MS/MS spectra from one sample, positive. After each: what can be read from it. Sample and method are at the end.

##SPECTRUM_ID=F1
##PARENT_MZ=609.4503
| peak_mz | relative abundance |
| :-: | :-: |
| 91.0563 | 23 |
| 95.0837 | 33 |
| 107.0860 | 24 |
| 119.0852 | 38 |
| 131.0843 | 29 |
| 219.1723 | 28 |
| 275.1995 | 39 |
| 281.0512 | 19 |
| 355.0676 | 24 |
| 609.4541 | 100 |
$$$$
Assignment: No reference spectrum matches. No formula scored well. Low-mass fragments fit 119.0852 C9H11+, 107.0860 C8H11+. Retention time: 26.5 min.

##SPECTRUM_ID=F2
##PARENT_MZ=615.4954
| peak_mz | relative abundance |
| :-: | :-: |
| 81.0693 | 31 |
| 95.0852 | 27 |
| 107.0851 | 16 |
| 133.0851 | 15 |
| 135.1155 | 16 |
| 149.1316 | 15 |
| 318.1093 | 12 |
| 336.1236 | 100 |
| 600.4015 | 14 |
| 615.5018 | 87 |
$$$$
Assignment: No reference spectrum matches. No formula scored well. Low-mass fragments fit 149.1316 C11H17+, 107.0851 C8H11+, 95.0852 C7H11+, 81.0693 C6H9+. Retention time: 26.4 min.

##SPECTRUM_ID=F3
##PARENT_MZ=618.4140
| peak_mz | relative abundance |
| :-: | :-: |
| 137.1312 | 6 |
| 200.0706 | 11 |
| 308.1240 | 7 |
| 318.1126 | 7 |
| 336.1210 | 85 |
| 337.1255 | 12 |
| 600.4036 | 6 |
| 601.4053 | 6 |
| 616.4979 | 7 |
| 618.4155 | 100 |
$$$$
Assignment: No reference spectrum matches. Candidate ion formulas, none certain: C32H61NO8P+ (81% of fragment height). The first would be C32H60NO8P as [M+H]+. If C32H61NO8P+: fragments: 600.4036 C32H59NO7P+, 308.1240 C12H23NO6P+, 200.0706 C12H10NO2+, 137.1312 C10H17+. Retention time: 26.4 min.

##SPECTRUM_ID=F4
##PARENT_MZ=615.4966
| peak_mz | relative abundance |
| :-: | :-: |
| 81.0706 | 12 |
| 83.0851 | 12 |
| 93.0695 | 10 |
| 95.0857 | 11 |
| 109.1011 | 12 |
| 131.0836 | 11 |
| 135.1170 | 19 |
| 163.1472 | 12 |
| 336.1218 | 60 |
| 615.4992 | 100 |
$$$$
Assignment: Composition C39H67O5+; not identified further. Retention time: 26.4 min.
Peak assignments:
- 615.4992 C39H67O5+ (precursor)
- 163.1472 C12H19+
- 135.1170 C10H15+
- 109.1011 C8H13+
- 95.0857 C7H11+
- 93.0695 C7H9+
- 83.0851 C6H11+
- 81.0706 C6H9+

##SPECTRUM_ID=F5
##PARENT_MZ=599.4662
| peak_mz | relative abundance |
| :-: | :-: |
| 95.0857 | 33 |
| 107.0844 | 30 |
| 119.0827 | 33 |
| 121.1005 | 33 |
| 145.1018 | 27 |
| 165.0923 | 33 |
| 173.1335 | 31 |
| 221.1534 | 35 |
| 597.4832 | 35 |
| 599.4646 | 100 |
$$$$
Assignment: Tentative composition C38H63O5+. Retention time: 26.5 min.

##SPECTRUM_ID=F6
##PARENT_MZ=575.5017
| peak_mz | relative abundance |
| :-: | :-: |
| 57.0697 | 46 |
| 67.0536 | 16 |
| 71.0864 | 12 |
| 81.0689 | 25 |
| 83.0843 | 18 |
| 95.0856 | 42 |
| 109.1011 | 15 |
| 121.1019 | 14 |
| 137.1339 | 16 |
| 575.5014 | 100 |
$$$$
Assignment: Tentative composition C37H67O4+. Retention time: 26.3 min.
Peak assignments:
- 575.5014 C37H67O4+ (precursor)
- 121.1019 C9H13+
- 109.1011 C8H13+
- 95.0856 C7H11+
- 81.0689 C6H9+
- 71.0864 C5H11+
- 67.0536 C5H7+
- 57.0697 C4H9+

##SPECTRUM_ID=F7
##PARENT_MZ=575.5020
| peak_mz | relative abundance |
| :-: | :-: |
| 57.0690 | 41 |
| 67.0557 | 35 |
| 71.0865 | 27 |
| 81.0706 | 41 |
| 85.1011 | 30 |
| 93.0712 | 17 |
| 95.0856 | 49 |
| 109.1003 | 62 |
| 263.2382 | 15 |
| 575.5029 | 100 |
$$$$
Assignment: Ion C37H67O4+, likely [M+H-H2O]+ of C37H68O5; structure open. Likely class: Glycerolipids. Retention time: 26.3 min.
Peak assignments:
- 575.5029 C37H67O4+ (precursor)
- 109.1003 C8H13+
- 95.0856 C7H11+
- 85.1011 C6H13+
- 81.0706 C6H9+
- 57.0690 C4H9+

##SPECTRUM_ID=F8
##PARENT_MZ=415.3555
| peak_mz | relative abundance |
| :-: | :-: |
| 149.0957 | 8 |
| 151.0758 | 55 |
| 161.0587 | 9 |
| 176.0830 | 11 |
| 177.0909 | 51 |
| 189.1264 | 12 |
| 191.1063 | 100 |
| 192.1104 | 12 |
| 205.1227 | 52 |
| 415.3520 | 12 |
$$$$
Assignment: Tentative composition C28H47O2+. Retention time: 26.5 min.
Peak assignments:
- 415.3520 C28H47O2+ (precursor)
- 205.1227 C13H17O2+
- 191.1063 C12H15O2+
- 189.1264 C13H17O+
- 177.0909 C11H13O2+
- 176.0830 C11H12O2+•
- 161.0587 C10H9O2+
- 151.0758 C9H11O2+
- 149.0957 C10H13O+
Candidates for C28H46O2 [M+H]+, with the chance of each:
- CC(=CCC1=CC(=O)C(C)=C(C)C1=O)CCCC(C)CCCC(C)CCCC(C)C: 15%
- CC(C)=CCCC(C)CCCC(C)CCCC1(C)CCc2cc(O)c(C)c(C)c2O1: 8%
- none of these: 77%

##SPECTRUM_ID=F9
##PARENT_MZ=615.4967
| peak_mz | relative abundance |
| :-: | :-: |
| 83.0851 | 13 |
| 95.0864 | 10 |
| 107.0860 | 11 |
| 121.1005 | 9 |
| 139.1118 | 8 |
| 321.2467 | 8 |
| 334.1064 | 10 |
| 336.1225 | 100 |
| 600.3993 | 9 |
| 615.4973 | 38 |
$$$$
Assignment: Composition C39H67O5+; not identified further. This scan alone may not settle the call. Much of the strong signal is not assigned to this ion. Retention time: 26.4 min.

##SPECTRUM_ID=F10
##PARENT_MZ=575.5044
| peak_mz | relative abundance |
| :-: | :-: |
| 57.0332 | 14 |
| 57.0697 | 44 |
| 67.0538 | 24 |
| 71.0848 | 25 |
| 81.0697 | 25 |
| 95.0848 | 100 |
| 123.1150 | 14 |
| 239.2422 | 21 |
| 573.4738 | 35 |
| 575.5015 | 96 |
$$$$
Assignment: Tentative composition C37H67O4+. This scan alone may not settle the call. Retention time: 26.4 min.

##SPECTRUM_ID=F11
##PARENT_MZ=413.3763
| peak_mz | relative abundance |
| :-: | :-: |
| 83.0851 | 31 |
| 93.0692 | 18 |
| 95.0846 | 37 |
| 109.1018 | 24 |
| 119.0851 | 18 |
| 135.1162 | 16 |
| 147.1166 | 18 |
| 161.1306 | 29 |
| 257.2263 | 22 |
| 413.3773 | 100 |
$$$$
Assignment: Ion C29H49O+, likely [M+H]+ of C29H48O; structure open. Retention time: 26.3 min.
Peak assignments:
- 413.3773 C29H49O+ (precursor)
- 257.2263 C19H29+
- 147.1166 C11H15+
- 135.1162 C10H15+
- 119.0851 C9H11+
- 109.1018 C8H13+
- 95.0846 C7H11+
- 93.0692 C7H9+
- 83.0851 C6H11+

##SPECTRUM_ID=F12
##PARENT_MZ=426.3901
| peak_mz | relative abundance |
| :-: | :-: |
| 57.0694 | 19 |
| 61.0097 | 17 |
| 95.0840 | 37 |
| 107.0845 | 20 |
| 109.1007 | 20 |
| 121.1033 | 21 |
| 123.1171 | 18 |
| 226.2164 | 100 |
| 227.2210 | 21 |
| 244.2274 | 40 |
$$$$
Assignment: Composition C26H52NO3+; not identified further. This scan alone may not settle the call. Retention time: 26.4 min.
Peak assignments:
- 244.2274 C14H30NO2+
- 226.2164 C14H28NO+
- 123.1171 C9H15+
- 109.1007 C8H13+
- 107.0845 C8H11+
- 57.0694 C4H9+

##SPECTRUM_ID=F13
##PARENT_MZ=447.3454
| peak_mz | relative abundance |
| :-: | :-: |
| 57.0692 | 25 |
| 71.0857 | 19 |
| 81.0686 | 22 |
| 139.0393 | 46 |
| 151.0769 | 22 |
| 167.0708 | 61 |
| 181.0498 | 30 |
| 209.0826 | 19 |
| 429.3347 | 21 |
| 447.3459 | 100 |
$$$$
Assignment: Composition C28H47O4+; not identified further. Retention time: 26.4 min.

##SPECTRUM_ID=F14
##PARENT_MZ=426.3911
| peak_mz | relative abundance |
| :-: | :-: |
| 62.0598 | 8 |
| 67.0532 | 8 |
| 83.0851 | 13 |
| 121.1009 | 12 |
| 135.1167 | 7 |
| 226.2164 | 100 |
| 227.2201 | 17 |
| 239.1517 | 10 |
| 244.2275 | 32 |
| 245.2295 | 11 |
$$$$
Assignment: Tentative composition C26H52NO3+. Retention time: 26.4 min.
Peak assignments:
- 244.2275 C14H30NO2+
- 226.2164 C14H28NO+
- 135.1167 C10H15+
- 121.1009 C9H13+
- 83.0851 C6H11+
- 67.0532 C5H7+
- 62.0598 C2H8NO+
Candidates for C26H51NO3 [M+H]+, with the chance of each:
- 2-[2-(dodecanoylamino)ethyl]dodecanoic acid, CCCCCCCCCCCC(=O)NCCC(CCCCCCCCCC)C(=O)O: 4%
- 2-(dodecanoylamino)ethyl dodecanoate, CCCCCCCCCCCC(=O)NCCOC(=O)CCCCCCCCCCC: 4%
- none of these: 92%

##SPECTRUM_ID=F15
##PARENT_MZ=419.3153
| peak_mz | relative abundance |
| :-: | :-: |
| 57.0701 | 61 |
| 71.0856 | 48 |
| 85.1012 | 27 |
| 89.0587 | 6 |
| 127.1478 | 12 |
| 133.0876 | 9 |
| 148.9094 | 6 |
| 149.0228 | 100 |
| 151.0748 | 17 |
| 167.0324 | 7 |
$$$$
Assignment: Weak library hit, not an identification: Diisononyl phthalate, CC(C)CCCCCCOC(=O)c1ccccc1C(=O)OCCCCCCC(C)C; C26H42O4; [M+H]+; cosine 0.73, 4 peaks. Candidate ion formulas, none certain: C26H43O4+ (60% of fragment height). The first would be C26H42O4 as [M+H]+. If C26H43O4+: assigned ions: 151.0748 C9H11O2+, 149.0228 C8H5O3+, 127.1478 C9H19+, 85.1012 C6H13+, 71.0856 C5H11+, 57.0701 C4H9+. Retention time: 26.4 min.

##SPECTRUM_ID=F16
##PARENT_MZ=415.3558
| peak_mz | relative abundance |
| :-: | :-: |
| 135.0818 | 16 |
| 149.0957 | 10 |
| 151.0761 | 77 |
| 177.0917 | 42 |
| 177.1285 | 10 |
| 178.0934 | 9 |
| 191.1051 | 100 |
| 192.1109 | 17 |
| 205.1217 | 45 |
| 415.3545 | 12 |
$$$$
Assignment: Tentative composition C28H47O2+. Retention time: 26.5 min.
Peak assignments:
- 415.3545 C28H47O2+ (precursor)
- 205.1217 C13H17O2+
- 191.1051 C12H15O2+
- 177.0917 C11H13O2+
- 149.0957 C10H13O+
Candidates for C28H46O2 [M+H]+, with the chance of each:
- CC(=CCC1=CC(=O)C(C)=C(C)C1=O)CCCC(C)CCCC(C)CCCC(C)C: 15%
- CC(C)=CCCC(C)CCCC(C)CCCC1(C)CCc2cc(O)c(C)c(C)c2O1: 8%
- none of these: 77%

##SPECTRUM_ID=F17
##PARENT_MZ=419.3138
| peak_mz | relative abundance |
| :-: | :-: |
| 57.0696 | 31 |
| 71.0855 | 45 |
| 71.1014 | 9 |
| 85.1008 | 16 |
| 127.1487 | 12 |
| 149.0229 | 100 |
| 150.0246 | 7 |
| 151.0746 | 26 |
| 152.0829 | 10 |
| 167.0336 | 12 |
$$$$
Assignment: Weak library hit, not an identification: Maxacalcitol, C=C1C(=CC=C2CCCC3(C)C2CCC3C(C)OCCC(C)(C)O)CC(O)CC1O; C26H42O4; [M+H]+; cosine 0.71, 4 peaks. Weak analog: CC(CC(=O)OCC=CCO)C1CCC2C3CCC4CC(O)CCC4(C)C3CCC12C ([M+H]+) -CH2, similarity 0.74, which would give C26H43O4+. Candidate ion formulas, none certain: C26H43O4+ (66% of fragment height). If C26H43O4+: main product ions: 167.0336 C8H7O4+, 151.0746 C9H11O2+, 149.0229 C8H5O3+, 127.1487 C9H19+, 85.1008 C6H13+, 71.0855 C5H11+, 57.0696 C4H9+. Retention time: 26.4 min.

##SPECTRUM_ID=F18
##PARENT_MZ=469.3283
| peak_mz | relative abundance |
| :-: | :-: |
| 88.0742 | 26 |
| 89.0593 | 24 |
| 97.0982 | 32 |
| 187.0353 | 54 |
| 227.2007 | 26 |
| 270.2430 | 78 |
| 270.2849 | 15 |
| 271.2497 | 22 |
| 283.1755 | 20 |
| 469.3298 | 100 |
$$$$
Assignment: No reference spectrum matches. No formula scored well. Low-mass fragments fit 89.0593 C4H9O2+. Retention time: 26.2 min.

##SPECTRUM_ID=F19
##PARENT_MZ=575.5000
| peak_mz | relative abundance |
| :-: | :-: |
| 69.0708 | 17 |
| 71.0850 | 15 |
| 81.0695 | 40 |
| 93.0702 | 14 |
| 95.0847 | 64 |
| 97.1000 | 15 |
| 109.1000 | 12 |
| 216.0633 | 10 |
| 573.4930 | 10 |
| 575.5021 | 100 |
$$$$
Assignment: Ion C37H67O4+, likely [M+H-H2O]+ of C37H68O5; structure open. Likely class: Glycerolipids. This scan alone may not settle the call. Retention time: 26.4 min.
Peak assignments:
- 575.5021 C37H67O4+ (precursor)
- 109.1000 C8H13+
- 97.1000 C7H13+
- 95.0847 C7H11+
- 93.0702 C7H9+
- 81.0695 C6H9+
- 71.0850 C5H11+

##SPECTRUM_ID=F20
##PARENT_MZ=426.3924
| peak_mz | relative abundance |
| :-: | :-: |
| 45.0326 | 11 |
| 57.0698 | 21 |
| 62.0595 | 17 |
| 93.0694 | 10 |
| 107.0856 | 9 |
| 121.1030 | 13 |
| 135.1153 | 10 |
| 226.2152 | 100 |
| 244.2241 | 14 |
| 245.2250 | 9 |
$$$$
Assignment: Ion C26H52NO3+, likely [M+H]+ of C26H51NO3; structure open. Retention time: 26.4 min.
Peak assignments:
- 226.2152 C14H28NO+
- 107.0856 C8H11+
- 93.0694 C7H9+
- 62.0595 C2H8NO+
- 57.0698 C4H9+
- 45.0326 C2H5O+
Candidates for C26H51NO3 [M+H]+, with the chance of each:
- 2-(dodecanoylamino)ethyl dodecanoate, CCCCCCCCCCCC(=O)NCCOC(=O)CCCCCCCCCCC: 7%
- 2-[2-(dodecanoylamino)ethyl]dodecanoic acid, CCCCCCCCCCCC(=O)NCCC(CCCCCCCCCC)C(=O)O: 3%
- none of these: 90%

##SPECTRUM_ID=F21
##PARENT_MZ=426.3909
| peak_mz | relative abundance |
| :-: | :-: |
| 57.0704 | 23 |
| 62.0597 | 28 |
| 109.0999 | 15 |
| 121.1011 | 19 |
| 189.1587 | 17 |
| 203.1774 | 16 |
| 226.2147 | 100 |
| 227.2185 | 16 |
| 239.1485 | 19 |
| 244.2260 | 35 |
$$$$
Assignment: Ion C26H52NO3+, likely [M+H]+ of C26H51NO3; structure open. This scan alone may not settle the call. Retention time: 26.4 min.
Peak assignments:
- 244.2260 C14H30NO2+
- 226.2147 C14H28NO+
- 121.1011 C9H13+
- 62.0597 C2H8NO+
- 57.0704 C4H9+

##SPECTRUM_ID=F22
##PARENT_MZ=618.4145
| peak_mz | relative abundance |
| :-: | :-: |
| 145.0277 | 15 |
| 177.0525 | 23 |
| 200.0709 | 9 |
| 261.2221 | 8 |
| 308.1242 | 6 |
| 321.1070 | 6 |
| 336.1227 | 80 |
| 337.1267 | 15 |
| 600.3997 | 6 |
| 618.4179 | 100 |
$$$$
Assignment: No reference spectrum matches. No formula scored well. Retention time: 26.3 min.

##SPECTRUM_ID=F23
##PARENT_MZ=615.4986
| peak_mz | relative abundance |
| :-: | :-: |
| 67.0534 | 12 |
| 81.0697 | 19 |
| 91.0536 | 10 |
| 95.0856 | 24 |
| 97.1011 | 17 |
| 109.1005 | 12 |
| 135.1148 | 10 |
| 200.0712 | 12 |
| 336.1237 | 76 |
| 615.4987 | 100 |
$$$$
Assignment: Composition C39H67O5+; not identified further. This scan alone may not settle the call. Retention time: 26.4 min.

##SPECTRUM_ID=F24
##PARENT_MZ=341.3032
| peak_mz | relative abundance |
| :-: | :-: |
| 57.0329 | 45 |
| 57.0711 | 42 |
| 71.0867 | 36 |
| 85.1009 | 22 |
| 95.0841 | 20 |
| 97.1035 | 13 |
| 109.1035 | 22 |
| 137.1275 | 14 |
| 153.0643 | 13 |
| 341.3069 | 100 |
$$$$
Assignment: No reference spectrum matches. No formula scored well. Low-mass fragments fit 85.1009 C6H13+, 57.0329 C3H5O+. Retention time: 26.3 min.

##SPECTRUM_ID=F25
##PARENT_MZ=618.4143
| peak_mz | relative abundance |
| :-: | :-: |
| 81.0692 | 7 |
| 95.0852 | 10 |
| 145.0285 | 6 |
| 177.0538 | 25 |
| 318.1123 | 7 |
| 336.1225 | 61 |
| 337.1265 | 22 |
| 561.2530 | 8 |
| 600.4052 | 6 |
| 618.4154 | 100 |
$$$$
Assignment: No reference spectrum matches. No formula scored well. Low-mass fragments fit 95.0852 C7H11+, 81.0692 C6H9+. Retention time: 26.2 min.

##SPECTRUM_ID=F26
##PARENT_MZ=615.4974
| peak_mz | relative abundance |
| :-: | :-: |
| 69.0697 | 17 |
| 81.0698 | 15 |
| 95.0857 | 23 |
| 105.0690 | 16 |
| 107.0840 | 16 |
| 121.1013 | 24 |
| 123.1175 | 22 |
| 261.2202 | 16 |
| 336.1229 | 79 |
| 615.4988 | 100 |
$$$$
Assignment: Composition C39H67O5+; not identified further. Retention time: 26.4 min.
Peak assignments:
- 615.4988 C39H67O5+ (precursor)
- 261.2202 C18H29O+
- 123.1175 C9H15+
- 121.1013 C9H13+
- 105.0690 C8H9+
- 95.0857 C7H11+
- 81.0698 C6H9+
- 69.0697 C5H9+

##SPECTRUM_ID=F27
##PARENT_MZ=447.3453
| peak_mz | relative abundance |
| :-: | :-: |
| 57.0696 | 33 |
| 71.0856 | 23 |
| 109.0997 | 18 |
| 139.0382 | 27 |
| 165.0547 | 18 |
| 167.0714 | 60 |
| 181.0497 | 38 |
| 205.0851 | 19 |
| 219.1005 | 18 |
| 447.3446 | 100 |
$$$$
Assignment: Tentative composition C28H47O4+. Retention time: 26.4 min.
Peak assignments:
- 447.3446 C28H47O4+ (precursor)
- 219.1005 C13H15O3+
- 205.0851 C12H13O3+
- 181.0497 C9H9O4+
- 165.0547 C9H9O3+
- 139.0382 C7H7O3+
- 71.0856 C5H11+
- 57.0696 C4H9+

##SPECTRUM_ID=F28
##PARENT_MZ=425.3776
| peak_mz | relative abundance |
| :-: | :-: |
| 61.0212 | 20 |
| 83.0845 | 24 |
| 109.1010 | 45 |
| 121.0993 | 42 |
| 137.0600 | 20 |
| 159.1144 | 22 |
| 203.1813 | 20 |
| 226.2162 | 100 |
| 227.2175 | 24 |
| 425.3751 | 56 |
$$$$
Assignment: Composition C30H49O+; not identified further. This scan alone may not settle the call. Much of the strong signal is not assigned to this ion. Retention time: 26.5 min.

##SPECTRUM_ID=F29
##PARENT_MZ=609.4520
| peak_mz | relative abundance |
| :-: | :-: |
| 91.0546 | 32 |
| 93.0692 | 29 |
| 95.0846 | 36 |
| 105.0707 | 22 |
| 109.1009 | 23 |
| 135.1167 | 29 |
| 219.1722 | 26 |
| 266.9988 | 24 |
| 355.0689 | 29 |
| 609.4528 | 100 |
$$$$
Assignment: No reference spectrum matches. No formula scored well. Low-mass fragments fit 135.1167 C10H15+, 109.1009 C8H13+, 95.0846 C7H11+, 93.0692 C7H9+, 91.0546 C7H7+. Retention time: 26.5 min.

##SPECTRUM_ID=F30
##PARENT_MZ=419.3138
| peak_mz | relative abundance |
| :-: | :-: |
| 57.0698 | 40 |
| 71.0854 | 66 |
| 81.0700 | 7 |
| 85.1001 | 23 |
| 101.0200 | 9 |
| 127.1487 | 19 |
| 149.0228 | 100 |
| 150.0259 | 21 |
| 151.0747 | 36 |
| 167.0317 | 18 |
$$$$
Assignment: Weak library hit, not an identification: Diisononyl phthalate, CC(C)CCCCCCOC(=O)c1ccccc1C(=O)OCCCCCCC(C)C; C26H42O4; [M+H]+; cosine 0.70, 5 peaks. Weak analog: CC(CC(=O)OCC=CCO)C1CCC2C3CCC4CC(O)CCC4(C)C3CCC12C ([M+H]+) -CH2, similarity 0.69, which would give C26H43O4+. Candidate ion formulas, none certain: C26H43O4+ (61% of fragment height). If C26H43O4+: assigned ions: 151.0747 C9H11O2+, 149.0228 C8H5O3+, 127.1487 C9H19+, 85.1001 C6H13+, 81.0700 C6H9+, 71.0854 C5H11+, 57.0698 C4H9+. Retention time: 26.4 min.

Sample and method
Organism: Nepenthes x ventrata
Instrument: Bruker Daltonics maXis series
This injection: method: concentrated injection, positive mode; treatment: untreated (no prey); extract: polar (methanol buffer); material: leaf blade; time: 72 h
Project: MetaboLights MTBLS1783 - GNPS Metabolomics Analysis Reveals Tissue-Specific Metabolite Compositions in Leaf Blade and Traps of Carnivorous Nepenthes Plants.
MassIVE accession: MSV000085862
